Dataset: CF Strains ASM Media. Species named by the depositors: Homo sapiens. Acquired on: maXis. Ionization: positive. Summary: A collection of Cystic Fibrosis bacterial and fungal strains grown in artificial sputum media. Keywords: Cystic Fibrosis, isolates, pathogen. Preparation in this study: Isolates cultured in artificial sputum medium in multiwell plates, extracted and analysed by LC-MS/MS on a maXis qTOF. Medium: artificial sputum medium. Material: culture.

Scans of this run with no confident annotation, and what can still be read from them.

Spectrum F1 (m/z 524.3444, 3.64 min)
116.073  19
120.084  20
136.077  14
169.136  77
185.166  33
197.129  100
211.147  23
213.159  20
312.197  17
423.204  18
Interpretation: Ion formula probably C26H46N5O6+.

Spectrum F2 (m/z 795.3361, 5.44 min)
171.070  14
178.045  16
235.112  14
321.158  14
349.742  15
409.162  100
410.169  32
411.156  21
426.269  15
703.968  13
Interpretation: Ion formula probably C44H52NaO12+. Another ion of the same compound would help confirm this.
Fragment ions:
235.112 C17H15O+

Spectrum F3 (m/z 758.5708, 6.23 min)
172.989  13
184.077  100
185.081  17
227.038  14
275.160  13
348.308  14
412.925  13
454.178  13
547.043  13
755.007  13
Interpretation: Likely formula C42H80NO8P ([M+H]+, ion C42H81NO8P+).

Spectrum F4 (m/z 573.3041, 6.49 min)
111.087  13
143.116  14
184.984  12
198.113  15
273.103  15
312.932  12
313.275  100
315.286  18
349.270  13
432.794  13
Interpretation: A weak lead: LPI 16:0, C25H49O12P, [M+H]+.

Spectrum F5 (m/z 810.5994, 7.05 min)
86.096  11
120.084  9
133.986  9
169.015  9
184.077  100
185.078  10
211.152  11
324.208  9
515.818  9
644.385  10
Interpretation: Probably PC 38:4, C46H84NO8P, as [M+H]+.
Fragment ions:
86.096 C5H12N+
184.077 C12H10NO+

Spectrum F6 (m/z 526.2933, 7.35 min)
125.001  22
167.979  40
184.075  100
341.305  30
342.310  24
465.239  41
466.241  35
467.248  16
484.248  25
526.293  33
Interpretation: Precursor loses C3H6 to 484.248. Formula: undetermined. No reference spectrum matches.

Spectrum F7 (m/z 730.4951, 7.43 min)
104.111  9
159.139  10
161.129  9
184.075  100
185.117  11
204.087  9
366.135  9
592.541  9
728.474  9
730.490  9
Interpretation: Fragments with one fitting formula: 159.139 C9H19O2+. Formula: undetermined. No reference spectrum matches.

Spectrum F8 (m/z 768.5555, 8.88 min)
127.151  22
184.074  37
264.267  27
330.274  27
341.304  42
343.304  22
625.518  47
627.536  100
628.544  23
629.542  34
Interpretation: Ion formula probably C43H79NO8P+. Likely class: Glycerophospholipids.
Fragment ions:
264.267 C18H34N+
341.304 C21H41O3+
627.536 C41H71O4+
628.544 C37H75NO4P+

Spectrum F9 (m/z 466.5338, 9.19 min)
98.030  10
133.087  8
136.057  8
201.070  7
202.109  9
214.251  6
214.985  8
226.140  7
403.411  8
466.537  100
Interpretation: Ion formula probably C32H68N+.

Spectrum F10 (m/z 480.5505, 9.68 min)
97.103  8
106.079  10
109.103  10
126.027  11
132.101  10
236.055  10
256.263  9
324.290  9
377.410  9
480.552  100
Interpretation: Ion formula probably C33H70N+.

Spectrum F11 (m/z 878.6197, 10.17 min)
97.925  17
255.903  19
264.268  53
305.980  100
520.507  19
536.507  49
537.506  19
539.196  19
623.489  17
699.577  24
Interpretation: Ion formula probably C46H88NO14+. This scan alone may not settle the call.

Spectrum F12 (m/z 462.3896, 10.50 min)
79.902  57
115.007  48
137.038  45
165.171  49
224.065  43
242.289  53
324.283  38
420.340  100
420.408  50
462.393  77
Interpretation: Ion formula probably C27H53NNaO3+. Another ion of the same compound would help confirm this. Much of the strong signal is not assigned to this ion.

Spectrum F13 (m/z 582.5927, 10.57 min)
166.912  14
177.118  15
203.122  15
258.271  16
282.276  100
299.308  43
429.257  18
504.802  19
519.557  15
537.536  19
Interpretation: Ion formula probably C36H76N3O2+. Another ion of the same compound would help confirm this.

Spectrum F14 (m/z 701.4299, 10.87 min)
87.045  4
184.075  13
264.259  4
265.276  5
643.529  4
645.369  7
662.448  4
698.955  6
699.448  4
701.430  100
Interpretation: Precursor loses C4H8 to 645.369. Fragments with one fitting formula: 87.045 C4H7O2+. Formula: undetermined. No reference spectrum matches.

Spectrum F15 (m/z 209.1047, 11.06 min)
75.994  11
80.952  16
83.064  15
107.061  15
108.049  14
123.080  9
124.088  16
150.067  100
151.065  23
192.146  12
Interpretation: Ion formula probably C9H13N4O2+.
Fragment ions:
107.061 C6H7N2+
150.067 C7H8N3O+ loss of C2H5NO

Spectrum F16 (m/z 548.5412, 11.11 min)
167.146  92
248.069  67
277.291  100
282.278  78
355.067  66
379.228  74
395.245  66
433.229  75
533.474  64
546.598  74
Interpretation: A weak lead: Cer 36:1;O2, C36H71NO3, [M+H-H2O]+. Much of the strong signal is not assigned to this ion.

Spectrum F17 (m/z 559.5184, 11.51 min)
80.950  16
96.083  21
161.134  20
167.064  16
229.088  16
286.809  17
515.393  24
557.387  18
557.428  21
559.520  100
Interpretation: Ion formula probably C34H68N2NaO2+. Another ion of the same compound would help confirm this. Much of the strong signal is not assigned to this ion.

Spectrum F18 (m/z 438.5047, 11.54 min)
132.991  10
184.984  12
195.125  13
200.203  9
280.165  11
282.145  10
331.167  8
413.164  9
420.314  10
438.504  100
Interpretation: Ion formula probably C30H64N+. This scan alone may not settle the call.

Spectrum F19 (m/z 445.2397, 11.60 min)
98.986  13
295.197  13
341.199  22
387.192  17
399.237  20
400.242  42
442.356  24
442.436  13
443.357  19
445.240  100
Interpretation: Precursor loses CH2O2 to 399.237. Formula: undetermined. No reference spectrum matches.

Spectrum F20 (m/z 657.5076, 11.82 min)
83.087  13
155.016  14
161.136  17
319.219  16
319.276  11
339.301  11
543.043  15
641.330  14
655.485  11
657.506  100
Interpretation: Ion formula probably C39H70NaO6+. This scan alone may not settle the call.

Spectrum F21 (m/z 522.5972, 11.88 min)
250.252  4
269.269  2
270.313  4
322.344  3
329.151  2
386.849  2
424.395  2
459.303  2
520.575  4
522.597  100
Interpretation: Ion formula probably C36H76N+.

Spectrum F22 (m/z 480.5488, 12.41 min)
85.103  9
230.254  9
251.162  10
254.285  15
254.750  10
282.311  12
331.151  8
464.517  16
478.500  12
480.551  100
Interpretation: Ion formula probably C33H70N+. This scan alone may not settle the call.

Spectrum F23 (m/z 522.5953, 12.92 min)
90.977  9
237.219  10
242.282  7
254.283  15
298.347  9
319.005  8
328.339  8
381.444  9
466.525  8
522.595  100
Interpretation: Ion formula probably C36H76N+.
